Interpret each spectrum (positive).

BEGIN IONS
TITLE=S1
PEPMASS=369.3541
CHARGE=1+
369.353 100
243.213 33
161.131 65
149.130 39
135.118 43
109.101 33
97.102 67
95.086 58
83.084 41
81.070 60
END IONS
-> Tentative composition C27H45+. Confidence 0.86. tR 17.0 min.
Annotated peaks: 369.353 C27H45+ precursor | 243.213 C18H27+ | 135.118 C10H15+ | 109.101 C8H13+ | 97.102 C7H13+ | 95.086 C7H11+ | 83.084 C6H11+ | 81.070 C6H9+
Possible structures (probability): Cholesterol, CC(C)CCCC(C)C1CCC2C3CC=C4CC(O)CCC4(C)C3CCC12C as [M+H-H2O]+ (0.11) | 9,10-seco-5,7,10(19)-cholestatriene, C=C1CCCCC1=CC=C1CCCC2(C)C1CCC2C(C)CCCC(C)C as [M+H]+ (0.05) | CC(C)CCCC(C)C1C(O)CC2C3CC=C4CCCCC4(C)C3CCC21C as [M+H-H2O]+ (0.04) | not listed (0.80)

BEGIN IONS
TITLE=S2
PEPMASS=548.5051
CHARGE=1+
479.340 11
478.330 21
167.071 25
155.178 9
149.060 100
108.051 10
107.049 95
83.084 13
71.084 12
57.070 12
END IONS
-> [M+NH4]+ of C35H62O3; probably Irganox 1076, CCCCCCCCCCCCCCCCCCOC(=O)CCc1cc(C(C)(C)C)c(O)c(C(C)(C)C)c1 or a near isomer. Class: Fatty Acyls. This scan alone may not settle the call. Confidence 0.78. tR 17.1 min.
Annotated peaks: 167.071 C9H11O3+ | 155.178 C11H23+ | 149.060 C9H9O2+ | 107.049 C7H7O+ | 83.084 C6H11+ | 71.084 C5H11+ | 57.070 C4H9+
Possible structures for C35H62O3 [M+NH4]+ (probability): Irganox 1076, CCCCCCCCCCCCCCCCCCOC(=O)CCc1cc(C(C)(C)C)c(O)c(C(C)(C)C)c1 (0.78) | not listed (0.22)

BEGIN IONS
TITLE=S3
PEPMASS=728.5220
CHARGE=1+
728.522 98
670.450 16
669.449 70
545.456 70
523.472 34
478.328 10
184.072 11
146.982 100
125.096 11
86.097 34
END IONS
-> C38H76NNaO8P+; most likely C38H76NO8P as [M+Na]+. No structure assigned. Confidence 0.72. tR 17.1 min.
Annotated peaks: 728.522 C38H76NNaO8P+ precursor | 669.449 C35H67NaO8P+ (C3H9N lost) | 146.982 C2H5NaO4P+ | 125.096 C8H13O+ | 86.097 C5H12N+

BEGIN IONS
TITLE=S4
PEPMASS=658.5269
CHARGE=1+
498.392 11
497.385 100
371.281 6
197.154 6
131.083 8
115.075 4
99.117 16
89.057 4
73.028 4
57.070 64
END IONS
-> [M+NH4]+ of C37H68O8; a weak lead is CCCCC(CC)C(=O)OCC(COC(=O)C(CC)CCCC)(COC(=O)C(CC)CCCC)COC(=O)C(CC)CCCC or something close to it. Confidence 0.51. tR 17.2 min.
Annotated peaks: 497.385 C29H53O6+ | 371.281 C21H39O5+ | 197.154 C12H21O2+ | 99.117 C7H15+ | 73.028 C3H5O2+ | 57.070 C4H9+
Possible structures for C37H68O8 [M+NH4]+ (probability): CCCCC(CC)C(=O)OCC(COC(=O)C(CC)CCCC)(COC(=O)C(CC)CCCC)COC(=O)C(CC)CCCC (0.35) | CCCC(CCC)C(=O)OCC(COC(=O)C(CCC)CCC)(COC(=O)C(CCC)CCC)COC(=O)C(CCC)CCC (0.13) | CC(C)C(C(=O)OCC(COC(=O)C(C(C)C)C(C)C)(COC(=O)C(C(C)C)C(C)C)COC(=O)C(C(C)C)C(C)C)C(C)C (0.05) | [3-octanoyloxy-2,2-bis(octanoyloxymethyl)propyl] octanoate, CCCCCCCC(=O)OCC(COC(=O)CCCCCCC)(COC(=O)CCCCCCC)COC(=O)CCCCCCC (0.04) | not listed (0.43)

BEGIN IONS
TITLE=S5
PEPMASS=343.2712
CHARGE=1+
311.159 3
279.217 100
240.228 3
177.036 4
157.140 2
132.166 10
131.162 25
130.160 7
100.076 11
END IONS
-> Formula candidates: C17H35N4O3+, score 0.09. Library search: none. tR 17.3 min.

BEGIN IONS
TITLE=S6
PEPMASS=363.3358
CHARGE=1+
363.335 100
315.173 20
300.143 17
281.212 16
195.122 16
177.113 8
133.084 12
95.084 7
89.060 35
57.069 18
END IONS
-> Composition C21H44N2NaO+; not identified further. Another ion of the same compound would help confirm this. tR 17.3 min.

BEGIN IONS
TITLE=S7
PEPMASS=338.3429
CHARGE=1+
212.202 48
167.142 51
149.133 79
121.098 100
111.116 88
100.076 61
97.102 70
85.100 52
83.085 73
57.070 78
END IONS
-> Tentatively the lipid FA 22:1 amide (C22H43NO, [M+H]+). Confidence 0.59. tR 17.4 min.
Annotated peaks: 212.202 C13H26NO+ | 167.142 C11H19O+ | 149.133 C11H17+ | 111.116 C8H15+ | 100.076 C5H10NO+ | 97.102 C7H13+ | 85.100 C6H13+ | 83.085 C6H11+ | 57.070 C4H9+

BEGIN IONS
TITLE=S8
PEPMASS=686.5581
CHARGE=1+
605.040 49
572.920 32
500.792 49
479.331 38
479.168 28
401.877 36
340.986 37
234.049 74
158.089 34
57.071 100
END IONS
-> Composition C39H76NO8+; not identified further. This scan alone may not settle the call. Some main peaks are unassigned, so the spectrum may be mixed. tR 17.4 min.

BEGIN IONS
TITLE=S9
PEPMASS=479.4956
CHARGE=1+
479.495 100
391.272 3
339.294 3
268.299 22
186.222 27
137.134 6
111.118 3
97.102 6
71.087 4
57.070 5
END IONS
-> C31H63N2O+; most likely C31H62N2O as [M+H]+. No structure assigned. Confidence 0.89. tR 17.4 min.
Annotated peaks: 479.495 C31H63N2O+ precursor | 268.299 C18H38N+ | 186.222 C12H28N+ | 111.118 C8H15+ | 97.102 C7H13+ | 71.087 C5H11+ | 57.070 C4H9+
Possible structures for C31H62N2O [M+H]+ (probability): CCCCCCCCC=CCCCCCCCCNC(=O)NCCCCCCCCCCCC (in silico) (0.18) | not listed (0.82)

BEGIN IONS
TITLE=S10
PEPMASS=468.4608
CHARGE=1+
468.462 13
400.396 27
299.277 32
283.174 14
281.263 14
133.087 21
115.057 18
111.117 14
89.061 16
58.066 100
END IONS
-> Losses from the precursor: C5H8 to 400.396. Formula: undetermined. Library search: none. tR 17.6 min.

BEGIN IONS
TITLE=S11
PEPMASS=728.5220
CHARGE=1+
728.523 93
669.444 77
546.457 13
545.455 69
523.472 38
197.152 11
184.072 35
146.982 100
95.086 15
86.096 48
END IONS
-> C38H76NNaO8P+; most likely C38H76NO8P as [M+Na]+. No structure assigned. Class: Glycerophospholipids. Confidence 0.73. tR 17.6 min.
Annotated peaks: 728.523 C38H76NNaO8P+ precursor | 669.444 C35H67NaO8P+ (C3H9N lost) | 146.982 C2H5NaO4P+ | 95.086 C7H11+ | 86.096 C5H12N+

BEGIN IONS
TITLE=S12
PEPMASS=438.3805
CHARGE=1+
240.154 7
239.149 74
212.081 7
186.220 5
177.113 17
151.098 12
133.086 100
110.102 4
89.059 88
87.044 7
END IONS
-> C23H52NO6+; most likely C23H48O6 as [M+NH4]+. No structure assigned. Class: Organooxygen compounds. Confidence 0.89. tR 17.7 min.
Annotated peaks: 239.149 C10H23O6+ | 186.220 C12H28N+ | 151.098 C6H15O4+ | 87.044 C4H7O2+
Possible structures for C23H48O6 [M+NH4]+ (probability): 2-[2-[2-[2-(2-tridecoxyethoxy)ethoxy]ethoxy]ethoxy]ethanol, CCCCCCCCCCCCCOCCOCCOCCOCCOCCO (0.13) | CCCCCCCCCCCC(C)OCCOCCOCCOCCOCCO (in silico) (0.08) | CCCCCCCC(CCCCC)OCCOCCOCCOCCOCCO (0.03) | not listed (0.76)

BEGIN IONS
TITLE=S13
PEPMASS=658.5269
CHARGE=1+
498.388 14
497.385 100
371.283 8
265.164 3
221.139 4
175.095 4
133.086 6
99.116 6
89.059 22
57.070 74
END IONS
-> [M+NH4]+ of C37H68O8; a weak lead is CCCCC(CC)C(=O)OCC(COC(=O)C(CC)CCCC)(COC(=O)C(CC)CCCC)COC(=O)C(CC)CCCC or something close to it. Class: Carboxylic acids and derivatives. This scan alone may not settle the call. Confidence 0.50. tR 17.7 min.
Annotated peaks: 497.385 C29H53O6+ | 371.283 C21H39O5+ | 99.116 C7H15+ | 57.070 C4H9+
Possible structures for C37H68O8 [M+NH4]+ (probability): CCCCC(CC)C(=O)OCC(COC(=O)C(CC)CCCC)(COC(=O)C(CC)CCCC)COC(=O)C(CC)CCCC (0.35) | CCCC(CCC)C(=O)OCC(COC(=O)C(CCC)CCC)(COC(=O)C(CCC)CCC)COC(=O)C(CCC)CCC (0.11) | CC(C)C(C(=O)OCC(COC(=O)C(C(C)C)C(C)C)(COC(=O)C(C(C)C)C(C)C)COC(=O)C(C(C)C)C(C)C)C(C)C (0.04) | [3-octanoyloxy-2,2-bis(octanoyloxymethyl)propyl] octanoate, CCCCCCCC(=O)OCC(COC(=O)CCCCCCC)(COC(=O)CCCCCCC)COC(=O)CCCCCCC (0.04) | not listed (0.46)

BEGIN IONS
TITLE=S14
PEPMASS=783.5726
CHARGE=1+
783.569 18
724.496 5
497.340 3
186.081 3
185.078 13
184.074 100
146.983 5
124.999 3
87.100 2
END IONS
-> Tentative composition C42H82NNaO8P+. What was isolated is the M+1 isotope of that ion. Confidence 0.74. tR 17.7 min.

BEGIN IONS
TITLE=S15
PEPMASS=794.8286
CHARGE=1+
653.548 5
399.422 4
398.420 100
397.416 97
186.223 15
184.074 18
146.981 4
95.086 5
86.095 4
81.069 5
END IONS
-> Tentative composition C50H105N4O2+. What was isolated is the M+1 isotope of that ion. Confidence 0.71. tR 17.7 min.

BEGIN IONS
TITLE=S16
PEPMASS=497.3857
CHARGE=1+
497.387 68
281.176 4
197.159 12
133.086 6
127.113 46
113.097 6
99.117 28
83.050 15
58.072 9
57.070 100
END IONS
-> [M+H-H2O]+ of C29H54O7; a weak lead is CCCCC(CC)C(=O)OCC(CO)(COC(=O)C(CC)CCCC)COC(=O)C(CC)CCCC or something close to it. Confidence 0.51. tR 17.7 min.
Annotated peaks: 497.387 C29H53O6+ precursor | 281.176 C16H25O4+ | 127.113 C8H15O+ | 113.097 C7H13O+ | 99.117 C7H15+ | 83.050 C5H7O+ | 57.070 C4H9+
Possible structures for C29H54O7 [M+H-H2O]+ (probability): CCCCC(CC)C(=O)OCC(CO)(COC(=O)C(CC)CCCC)COC(=O)C(CC)CCCC (0.29) | CCCC(CCC)C(=O)OCC(CO)(COC(=O)C(CCC)CCC)COC(=O)C(CCC)CCC (in silico) (0.05) | not listed (0.66)

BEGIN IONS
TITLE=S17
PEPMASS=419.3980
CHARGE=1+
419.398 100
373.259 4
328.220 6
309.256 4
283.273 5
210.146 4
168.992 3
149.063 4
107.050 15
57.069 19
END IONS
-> Tentative composition C25H52N2NaO+. Another ion of the same compound would help confirm this. tR 17.7 min.

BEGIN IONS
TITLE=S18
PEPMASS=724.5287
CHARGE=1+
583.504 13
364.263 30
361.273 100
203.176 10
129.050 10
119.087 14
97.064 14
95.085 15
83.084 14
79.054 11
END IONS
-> C41H75NO7P+; most likely C41H74NO7P as [M+H]+. No structure assigned. Class: Glycerophospholipids. Confidence 0.99. tR 17.8 min.
Annotated peaks: 361.273 C23H37O3+ | 119.087 C9H11+ | 97.064 C6H9O+ | 95.085 C7H11+ | 83.084 C6H11+ | 79.054 C6H7+

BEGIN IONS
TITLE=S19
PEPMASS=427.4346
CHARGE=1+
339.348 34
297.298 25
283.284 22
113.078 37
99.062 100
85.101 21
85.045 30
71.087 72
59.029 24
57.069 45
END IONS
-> Formula: undetermined. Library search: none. tR 17.8 min.

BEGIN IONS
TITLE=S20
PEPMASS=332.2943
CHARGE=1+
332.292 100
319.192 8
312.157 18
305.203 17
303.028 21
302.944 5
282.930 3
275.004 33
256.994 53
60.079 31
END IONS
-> Tentative composition C20H39NNaO+. Another ion of the same compound would help confirm this. Some main peaks are unassigned, so the spectrum may be mixed. tR 17.9 min.

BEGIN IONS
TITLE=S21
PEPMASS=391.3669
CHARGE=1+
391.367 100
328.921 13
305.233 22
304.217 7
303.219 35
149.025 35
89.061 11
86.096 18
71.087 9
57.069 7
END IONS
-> Tentative composition C23H48N2NaO+. Another ion of the same compound would help confirm this. tR 18.0 min.

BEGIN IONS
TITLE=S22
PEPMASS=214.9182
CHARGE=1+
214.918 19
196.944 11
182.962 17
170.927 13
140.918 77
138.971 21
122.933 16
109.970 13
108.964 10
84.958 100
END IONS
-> Reads as inorganic or metal-containing ion. Confidence 0.80. tR 18.0 min.

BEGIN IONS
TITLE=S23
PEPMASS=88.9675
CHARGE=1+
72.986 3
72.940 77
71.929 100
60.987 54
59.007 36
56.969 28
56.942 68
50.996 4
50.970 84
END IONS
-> Reads as inorganic or metal-containing ion. Confidence 0.80. tR 18.0 min.

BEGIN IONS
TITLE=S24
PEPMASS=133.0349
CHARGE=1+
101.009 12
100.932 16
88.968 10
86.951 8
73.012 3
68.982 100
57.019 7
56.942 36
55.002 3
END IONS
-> Reads as magnesium adduct ion (MgC3H9O4+). Confidence 0.74. tR 18.0 min.

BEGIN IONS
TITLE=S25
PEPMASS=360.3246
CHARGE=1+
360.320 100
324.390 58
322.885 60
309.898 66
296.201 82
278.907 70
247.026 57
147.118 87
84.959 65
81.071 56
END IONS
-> Tentative composition C22H43NNaO+. Another ion of the same compound would help confirm this. Some main peaks are unassigned, so the spectrum may be mixed. tR 18.1 min.

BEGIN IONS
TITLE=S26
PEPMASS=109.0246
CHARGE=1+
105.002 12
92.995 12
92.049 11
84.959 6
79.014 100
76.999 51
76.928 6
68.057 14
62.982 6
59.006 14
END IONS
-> Losses from the precursor: CH2O to 79.014, CH4O to 76.999. Formula: undetermined. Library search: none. tR 18.1 min.

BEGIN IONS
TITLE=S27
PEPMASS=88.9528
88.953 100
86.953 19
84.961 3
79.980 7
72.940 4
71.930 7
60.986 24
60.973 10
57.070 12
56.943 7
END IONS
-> Reads as inorganic or metal-containing ion. Confidence 0.80. tR 18.1 min.

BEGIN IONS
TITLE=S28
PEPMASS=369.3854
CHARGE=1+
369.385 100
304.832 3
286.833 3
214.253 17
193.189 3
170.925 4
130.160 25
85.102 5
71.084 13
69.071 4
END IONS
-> Tentative composition C23H49N2O+. Confidence 0.71. tR 18.1 min.
Annotated peaks: 369.385 C23H49N2O+ precursor | 214.253 C14H32N+ | 130.160 C8H20N+ | 85.102 C6H13+ | 71.084 C5H11+ | 69.071 C5H9+

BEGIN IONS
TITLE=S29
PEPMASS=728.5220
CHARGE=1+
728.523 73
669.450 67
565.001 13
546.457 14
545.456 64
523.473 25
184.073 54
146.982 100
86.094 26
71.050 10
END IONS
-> C38H76NNaO8P+; most likely C38H76NO8P as [M+Na]+. No structure assigned. Class: Glycerophospholipids. Confidence 0.71. tR 18.1 min.
Annotated peaks: 728.523 C38H76NNaO8P+ precursor | 669.450 C35H67NaO8P+ (C3H9N lost) | 146.982 C2H5NaO4P+ | 71.050 C4H7O+

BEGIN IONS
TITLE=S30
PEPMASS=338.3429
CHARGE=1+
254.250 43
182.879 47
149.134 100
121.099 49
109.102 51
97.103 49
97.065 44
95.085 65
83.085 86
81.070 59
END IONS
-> Composition C22H44NO+; not identified further. Confidence 0.97. tR 18.2 min.
Annotated peaks: 254.250 C16H32NO+ (C6H12 lost) | 109.102 C8H13+ | 97.103 C7H13+ | 97.065 C6H9O+ | 95.085 C7H11+ | 83.085 C6H11+ | 81.070 C6H9+

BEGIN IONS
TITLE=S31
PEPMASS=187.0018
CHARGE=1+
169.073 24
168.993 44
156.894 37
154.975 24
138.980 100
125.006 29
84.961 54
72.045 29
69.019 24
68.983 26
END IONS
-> Tentative composition C3H8O7P+. This scan alone may not settle the call. Some main peaks are unassigned, so the spectrum may be mixed. tR 18.2 min.

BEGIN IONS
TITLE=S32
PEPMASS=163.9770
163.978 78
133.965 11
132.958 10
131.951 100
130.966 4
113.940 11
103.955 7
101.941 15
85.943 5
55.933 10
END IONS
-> Reads as inorganic or metal-containing ion. Confidence 0.80. tR 18.2 min.

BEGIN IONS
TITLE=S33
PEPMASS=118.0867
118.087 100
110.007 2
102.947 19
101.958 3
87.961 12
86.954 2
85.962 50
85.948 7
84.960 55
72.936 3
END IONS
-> Reads as inorganic or metal-containing ion. Confidence 0.80. tR 18.2 min.

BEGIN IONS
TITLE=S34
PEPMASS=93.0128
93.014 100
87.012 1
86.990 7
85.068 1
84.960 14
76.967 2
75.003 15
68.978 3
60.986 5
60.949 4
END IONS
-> Losses from the precursor: H2O to 75.003, CH4O to 60.986. Formula: undetermined. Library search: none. tR 18.3 min.

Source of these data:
Instrument: 6545 Q-TOF LC/MS
Run type: blank
Title: Untargeted metabolomics of mice BALF (treatment of ARDS with EVs) (POS mode 1E4 1E3)
Accession: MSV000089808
